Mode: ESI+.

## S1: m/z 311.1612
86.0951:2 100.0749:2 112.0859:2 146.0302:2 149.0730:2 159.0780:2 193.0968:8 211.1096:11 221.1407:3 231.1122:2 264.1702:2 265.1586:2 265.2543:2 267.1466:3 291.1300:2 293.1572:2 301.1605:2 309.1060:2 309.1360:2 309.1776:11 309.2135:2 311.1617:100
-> Ion formula probably C15H23N2O5+. This spectrum alone may not be enough to confirm it. RT 137 s.

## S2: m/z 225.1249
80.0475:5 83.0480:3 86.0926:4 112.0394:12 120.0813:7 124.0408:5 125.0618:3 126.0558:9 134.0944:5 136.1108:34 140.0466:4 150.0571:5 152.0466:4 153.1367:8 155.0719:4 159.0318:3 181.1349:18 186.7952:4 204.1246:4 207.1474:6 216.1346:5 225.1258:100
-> Losses from the precursor: CO2 to 181.1349. Low-mass fragments fit 120.0813 C8H10N+, 112.0394 C5H6NO2+. Often a marker: 120.0813 (phenylalanine immonium); isomers are possible. RT 137 s.

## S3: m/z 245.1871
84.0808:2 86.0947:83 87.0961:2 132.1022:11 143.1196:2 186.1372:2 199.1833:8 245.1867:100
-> Ion formula C12H25N2O3+; adduct and structure open. This scan alone may not settle the call. RT 136 s.

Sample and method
Organism or sample type: Mus musculus
MS platform: maXis
Preparation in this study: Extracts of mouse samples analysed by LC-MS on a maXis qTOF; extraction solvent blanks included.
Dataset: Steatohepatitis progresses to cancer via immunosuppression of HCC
